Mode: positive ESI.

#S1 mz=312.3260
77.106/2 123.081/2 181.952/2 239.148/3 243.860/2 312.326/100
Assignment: Best ion formula, uncertain: C20H42NO+. This scan alone may not settle the call. Elutes at 12.7 min.

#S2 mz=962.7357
90.122/5 101.096/9[C6H13O+] 111.852/5 115.112/80[C7H15O+] 117.091/35[C6H13O2+] 125.098/6 173.154/100[C10H21O2+] 175.132/9[C9H19O3+] 179.207/5 231.195/9[C13H27O3+] 270.951/5 389.136/6
Assignment: Best ion formula, uncertain: C49H104NO16+. Elutes at 11.9 min.
Chance of each structure for C49H100O16 [M+NH4]+: 0.13 CCCCOCC(C)OCC(C)OCC(C)OCC(C)OCC(C)OCC(C)OCC(C)OCC(C)OCC(C)OCC(C)OCC(C)OCC(C)OCC(C)OCC(C)OCC(C)O (in silico); 0.87 something else

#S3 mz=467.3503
83.086/6[C6H11+] 89.060/67 98.984/20[H4O4P+] 101.096/14[C6H13O+] 109.101/2 125.000/4 145.122/30[C8H17O2+] 187.036/18[C4H12O6P+] 243.099/100[C8H20O6P+] 355.223/2 385.179/5 411.252/2
Assignment: C24H52O6P+; most likely C24H51O6P as [M+H]+. No structure assigned. Elutes at 11.7 min.
Chance of each structure for C24H51O6P [M+H]+: 0.12 CCCCCCCCOP(=O)(OCCCCCCCC)OCCOCCOCCCC (in silico); 0.08 CCCCOCCOCCOP(=O)(OCC(CC)CCCC)OCC(CC)CCCC (in silico); 0.80 something else

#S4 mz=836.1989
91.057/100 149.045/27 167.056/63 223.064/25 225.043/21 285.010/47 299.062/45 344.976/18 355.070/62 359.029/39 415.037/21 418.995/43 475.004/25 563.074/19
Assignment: Likely siloxane background ion. Elutes at 12.8 min.

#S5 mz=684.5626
83.086/5[C6H11+] 85.101/19[C6H13+] 87.044/5[C4H7O2+] 89.060/100 97.101/8[C7H13+] 111.117/4 117.091/7[C6H13O2+] 133.086/56 177.112/20 221.139/3 341.342/5[C22H45O2+] 385.369/3 667.534/7[C36H75O10+ (NH3 lost)] 684.562/4[precursor]
Assignment: Tentatively CCCCCCCCCCCCCCCCCCOCCOCCOCCOCCOCCOCCOCCOCCOCCO or a related isomer (C36H74O10, [M+NH4]+). Likely class: Organooxygen compounds. Elutes at 12.6 min.
Chance of each structure for C36H74O10 [M+NH4]+: 0.53 CCCCCCCCCCCCCCCCCCOCCOCCOCCOCCOCCOCCOCCOCCOCCO; 0.47 something else

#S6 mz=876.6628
83.086/4 85.101/15[C6H13+] 87.044/18[C4H7O2+] 89.060/100[C4H9O2+] 93.070/4 97.101/7[C7H13+] 111.117/4 117.091/11[C6H13O2+] 133.086/49 161.118/3 177.112/16[C8H17O4+] 221.138/7[C10H21O5+] 313.309/4 741.265/3
Assignment: Tentatively CCCCCCCCCCCCCCCCOCCOCCOCCOCCOCCOCCOCCOCCOCCOCCOCCOCCOCCOCCO or a related isomer (C44H90O15, [M+NH4]+). Elutes at 11.8 min.
Chance of each structure for C44H90O15 [M+NH4]+: 0.43 CCCCCCCCCCCCCCCCOCCOCCOCCOCCOCCOCCOCCOCCOCCOCCOCCOCCOCCOCCO; 0.57 something else

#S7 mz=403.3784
83.086/3 85.101/14[C6H13+] 89.060/100 95.086/2 107.071/6[C4H11O3+] 129.018/5 133.086/18 151.096/39[C6H15O4+] 157.013/4 185.081/2
Assignment: Tentatively 2-[2-(2-octadecoxyethoxy)ethoxy]ethanol, CCCCCCCCCCCCCCCCCCOCCOCCOCCO or a related isomer (C24H50O4, [M+H]+). Elutes at 12.7 min.
Chance of each structure for C24H50O4 [M+H]+: 0.59 2-[2-(2-octadecoxyethoxy)ethoxy]ethanol, CCCCCCCCCCCCCCCCCCOCCOCCOCCO; 0.04 CC(C)CCCCCCCCCCCCCCCOCCOCCOCCO (in silico); 0.37 something else

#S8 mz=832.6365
83.086/7[C6H11+] 85.065/4 85.101/14[C6H13+] 87.044/9[C4H7O2+] 89.060/100[C4H9O2+] 97.101/6[C7H13+] 111.081/7[C7H11O+] 111.117/5[C8H15+] 117.091/10[C6H13O2+] 131.070/5[C6H11O3+] 133.086/55 175.097/4 177.112/23[C8H17O4+] 313.310/7[C20H41O2+]
Assignment: Tentatively CCCCCCCCCCCCCCCCOCCOCCOCCOCCOCCOCCOCCOCCOCCOCCOCCOCCOCCO or a related isomer (C42H86O14, [M+NH4]+). Elutes at 11.8 min.

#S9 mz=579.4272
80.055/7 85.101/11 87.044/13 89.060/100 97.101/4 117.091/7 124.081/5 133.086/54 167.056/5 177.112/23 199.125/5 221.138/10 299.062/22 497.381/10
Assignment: By mass alone: 117.091 C6H13O2+, 89.060 C4H9O2+, 87.044 C4H7O2+, 85.101 C6H13+. Elutes at 11.7 min.

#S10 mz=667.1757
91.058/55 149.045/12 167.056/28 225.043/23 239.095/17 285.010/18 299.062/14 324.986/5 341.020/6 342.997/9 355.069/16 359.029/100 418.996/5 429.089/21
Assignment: Likely siloxane background ion. Elutes at 12.0 min.

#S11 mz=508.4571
83.086/3 85.101/20[C6H13+] 87.044/3 89.060/100 97.065/4[C6H9O+] 97.101/5[C7H13+] 99.044/2 111.117/4 117.091/2 133.086/55 177.112/12 195.122/3 239.149/25[C10H23O6+] 491.430/24[C28H59O6+ (NH3 lost)]
Assignment: Tentatively 2-[2-[2-[2-(2-octadecoxyethoxy)ethoxy]ethoxy]ethoxy]ethanol, CCCCCCCCCCCCCCCCCCOCCOCCOCCOCCOCCO or a related isomer (C28H58O6, [M+NH4]+). Elutes at 12.7 min.
Chance of each structure for C28H58O6 [M+NH4]+: 0.60 2-[2-[2-[2-(2-octadecoxyethoxy)ethoxy]ethoxy]ethoxy]ethanol, CCCCCCCCCCCCCCCCCCOCCOCCOCCOCCOCCO; 0.40 something else

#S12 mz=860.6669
83.086/5[C6H11+] 85.101/18[C6H13+] 87.044/12[C4H7O2+] 89.060/100[C4H9O2+] 97.101/8[C7H13+] 111.117/4[C8H15+] 117.091/7[C6H13O2+] 133.086/53 151.112/4 175.098/4 177.112/15[C8H17O4+] 324.025/4 341.342/4[C22H45O2+] 676.744/4
Assignment: Tentatively CCCCCCCCCCCCCCCCCCOCCOCCOCCOCCOCCOCCOCCOCCOCCOCCOCCOCCOCCO or a related isomer (C44H90O14, [M+NH4]+). Elutes at 12.5 min.
Chance of each structure for C44H90O14 [M+NH4]+: 0.60 CCCCCCCCCCCCCCCCCCOCCOCCOCCOCCOCCOCCOCCOCCOCCOCCOCCOCCOCCO; 0.40 something else

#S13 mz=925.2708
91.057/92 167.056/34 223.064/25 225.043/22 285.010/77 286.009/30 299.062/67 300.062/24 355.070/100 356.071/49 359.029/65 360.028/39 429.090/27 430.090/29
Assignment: Likely siloxane background ion. Elutes at 12.6 min.

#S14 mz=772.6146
85.101/15[C6H13+] 87.044/11[C4H7O2+] 89.060/100[C4H9O2+] 97.101/9[C7H13+] 111.117/5[C8H15+] 117.091/10[C6H13O2+] 125.132/3 133.086/55 177.112/15[C8H17O4+] 221.139/4[C10H21O5+] 341.341/5[C22H45O2+] 385.371/3 755.586/3 772.615/6[precursor]
Assignment: [M+NH4]+ of C40H82O12; probably CCCCCCCCCCCCCCCCCCOCCOCCOCCOCCOCCOCCOCCOCCOCCOCCOCCO or a near isomer. Likely class: Organooxygen compounds. Elutes at 12.6 min.
Chance of each structure for C40H82O12 [M+NH4]+: 0.70 CCCCCCCCCCCCCCCCCCOCCOCCOCCOCCOCCOCCOCCOCCOCCOCCOCCO; 0.30 something else

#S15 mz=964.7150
85.101/16[C6H13+] 87.044/15[C4H7O2+] 89.060/100[C4H9O2+] 97.101/11[C7H13+] 111.117/5[C8H15+] 117.091/15[C6H13O2+] 121.102/5 133.086/48 135.081/6 157.813/5 177.112/16[C8H17O4+] 186.030/6 199.149/6[C15H19+] 878.208/6
Assignment: Tentatively CCCCCCCCCCCCCCCCOCCOCCOCCOCCOCCOCCOCCOCCOCCOCCOCCOCCOCCOCCOCCOCCO or a related isomer (C48H98O17, [M+NH4]+). Elutes at 11.8 min.
Chance of each structure for C48H98O17 [M+NH4]+: 0.60 CCCCCCCCCCCCCCCCOCCOCCOCCOCCOCCOCCOCCOCCOCCOCCOCCOCCOCCOCCOCCOCCO; 0.40 something else

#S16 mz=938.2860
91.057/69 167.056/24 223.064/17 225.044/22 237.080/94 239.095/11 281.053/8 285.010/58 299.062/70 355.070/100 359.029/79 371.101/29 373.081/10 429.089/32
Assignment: Likely siloxane background ion. Elutes at 12.8 min.

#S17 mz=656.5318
83.086/5[C6H11+] 85.101/15[C6H13+] 87.044/6[C4H7O2+] 89.060/100 97.101/10[C7H13+] 111.117/5[C8H15+] 117.091/19[C6H13O2+] 131.070/4[C6H11O3+] 133.086/60 177.112/18 309.228/3 313.310/7[C20H41O2+] 415.255/3 639.505/8[C34H71O10+ (NH3 lost)]
Assignment: Tentatively CCCCCCCCCCCCCCCCOCCOCCOCCOCCOCCOCCOCCOCCOCCO or a related isomer (C34H70O10, [M+NH4]+). Likely class: Organooxygen compounds. Elutes at 11.9 min.
Chance of each structure for C34H70O10 [M+NH4]+: 0.66 CCCCCCCCCCCCCCCCOCCOCCOCCOCCOCCOCCOCCOCCOCCO; 0.34 something else

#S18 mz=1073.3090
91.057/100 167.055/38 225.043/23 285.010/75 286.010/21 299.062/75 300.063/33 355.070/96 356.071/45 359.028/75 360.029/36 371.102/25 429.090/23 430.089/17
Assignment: Likely siloxane background ion. Elutes at 12.7 min.

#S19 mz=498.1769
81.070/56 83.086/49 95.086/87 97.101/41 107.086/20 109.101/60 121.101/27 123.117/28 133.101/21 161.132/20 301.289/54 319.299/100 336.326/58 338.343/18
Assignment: By mass alone: 161.132 C12H17+, 123.117 C9H15+, 109.101 C8H13+, 107.086 C8H11+, 97.101 C7H13+, 95.086 C7H11+, 83.086 C6H11+, 81.070 C6H9+. Elutes at 12.3 min.

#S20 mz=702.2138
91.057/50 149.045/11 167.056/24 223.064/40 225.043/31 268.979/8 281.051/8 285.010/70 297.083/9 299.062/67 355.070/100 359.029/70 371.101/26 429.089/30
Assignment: Likely siloxane background ion. Elutes at 12.0 min.

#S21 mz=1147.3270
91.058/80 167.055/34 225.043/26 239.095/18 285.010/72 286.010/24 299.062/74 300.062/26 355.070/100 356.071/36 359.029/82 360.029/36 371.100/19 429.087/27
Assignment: Likely siloxane background ion. Elutes at 12.5 min.

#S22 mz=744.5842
83.086/7[C6H11+] 85.101/18[C6H13+] 87.044/8[C4H7O2+] 89.060/100[C4H9O2+] 97.101/4[C7H13+] 111.117/3 117.091/10[C6H13O2+] 133.086/53 135.101/3 177.112/17[C8H17O4+] 221.138/4[C10H21O5+] 313.310/4 727.553/3 744.588/3[precursor]
Assignment: Tentatively CCCCCCCCCCCCCCCCOCCOCCOCCOCCOCCOCCOCCOCCOCCOCCOCCO or a related isomer (C38H78O12, [M+NH4]+). Elutes at 11.8 min.

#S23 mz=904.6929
83.086/5[C6H11+] 85.101/17[C6H13+] 87.044/17[C4H7O2+] 89.060/100[C4H9O2+] 97.101/7[C7H13+] 111.117/3 114.073/3 117.091/8[C6H13O2+] 133.086/50 175.097/4 177.112/18[C8H17O4+] 299.061/4 517.734/4 591.597/3
Assignment: C46H98NO15+; most likely C46H94O15 as [M+NH4]+. No structure assigned. Elutes at 12.5 min.
Chance of each structure for C46H94O15 [M+NH4]+: 0.48 CCCCCCCCCCCCCCCCCCOCCOCCOCCOCCOCCOCCOCCOCCOCCOCCOCCOCCOCCOCCO; 0.52 something else

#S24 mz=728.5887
83.086/5[C6H11+] 85.101/18[C6H13+] 87.044/7[C4H7O2+] 89.060/100 97.101/9[C7H13+] 99.117/3 111.117/5[C8H15+] 117.091/8[C6H13O2+] 131.070/4 133.086/61 177.112/21 341.342/5[C22H45O2+] 385.368/4 711.560/6[C38H79O11+ (NH3 lost)]
Assignment: Tentatively CCCCCCCCCCCCCCCCCCOCCOCCOCCOCCOCCOCCOCCOCCOCCOCCO or a related isomer (C38H78O11, [M+NH4]+). Elutes at 12.6 min.
Chance of each structure for C38H78O11 [M+NH4]+: 0.53 CCCCCCCCCCCCCCCCCCOCCOCCOCCOCCOCCOCCOCCOCCOCCOCCO; 0.47 something else

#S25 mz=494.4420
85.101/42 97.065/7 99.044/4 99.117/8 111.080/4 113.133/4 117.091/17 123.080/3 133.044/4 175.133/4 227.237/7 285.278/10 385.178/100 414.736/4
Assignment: Composition C27H60NO6+; not identified further. This scan alone may not settle the call. Much of the strong signal is not assigned to this ion. Elutes at 12.2 min.

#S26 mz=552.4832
83.086/6[C6H11+] 85.101/19[C6H13+] 87.044/4 89.060/100 97.101/7[C7H13+] 99.117/3 107.070/3 111.117/4 117.091/3 133.086/58 177.112/17 283.175/16[C12H27O7+] 341.342/5 535.457/18[C30H63O7+ (NH3 lost)]
Assignment: Tentatively CCCCCCCCCCCCCCCCCCOCCOCCOCCOCCOCCOCCO or a related isomer (C30H62O7, [M+NH4]+). Elutes at 12.7 min.
Chance of each structure for C30H62O7 [M+NH4]+: 0.65 CCCCCCCCCCCCCCCCCCOCCOCCOCCOCCOCCOCCO; 0.35 something else

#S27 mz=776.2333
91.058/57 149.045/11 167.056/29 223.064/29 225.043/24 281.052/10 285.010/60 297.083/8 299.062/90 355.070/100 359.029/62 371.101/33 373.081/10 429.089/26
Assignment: Likely siloxane background ion. Elutes at 11.8 min.

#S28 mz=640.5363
83.086/4 85.101/18[C6H13+] 87.044/6[C4H7O2+] 89.060/100 97.101/9[C7H13+] 111.117/5[C8H15+] 117.091/5[C6H13O2+] 133.086/57 177.112/18 221.138/4 237.079/5 341.342/5[C22H45O2+] 371.228/6[C16H35O9+] 623.510/10[C34H71O9+ (NH3 lost)]
Assignment: Tentatively CCCCCCCCCCCCCCCCCCOCCOCCOCCOCCOCCOCCOCCOCCO or a related isomer (C34H70O9, [M+NH4]+). Elutes at 12.6 min.
Chance of each structure for C34H70O9 [M+NH4]+: 0.63 CCCCCCCCCCCCCCCCCCOCCOCCOCCOCCOCCOCCOCCOCCO; 0.37 something else

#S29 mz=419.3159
84.102/2 85.101/91[C6H13+] 95.086/3 121.102/2 123.041/3 126.961/2 127.148/5[C9H19+] 137.057/3 149.023/100[C8H5O3+] 167.034/8[C8H7O4+]
Assignment: Tentatively Diisononyl phthalate, CC(C)CCCCCCOC(=O)c1ccccc1C(=O)OCCCCCCC(C)C or a related isomer (C26H42O4, [M+H]+). Elutes at 12.2 min.
Chance of each structure for C26H42O4 [M+H]+: 0.52 Diisononyl phthalate, CC(C)CCCCCCOC(=O)c1ccccc1C(=O)OCCCCCCC(C)C; 0.06 Bis(3,5,5-trimethylhexyl) phthalate, CC(CCOC(=O)c1ccccc1C(=O)OCCC(C)CC(C)(C)C)CC(C)(C)C; 0.05 Dinonyl phthalate, CCCCCCCCCOC(=O)c1ccccc1C(=O)OCCCCCCCCC; 0.37 something else

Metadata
Source given for the study: environmental samples
Acquired on: Q Exactive
Preparation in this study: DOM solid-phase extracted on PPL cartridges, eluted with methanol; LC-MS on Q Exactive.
Sample: setting: water depth 12 m; extract: PPL solid-phase extraction, methanol; material: seawater dissolved organic matter (PPL extract)
Title: DOM - Patagonia Fjord
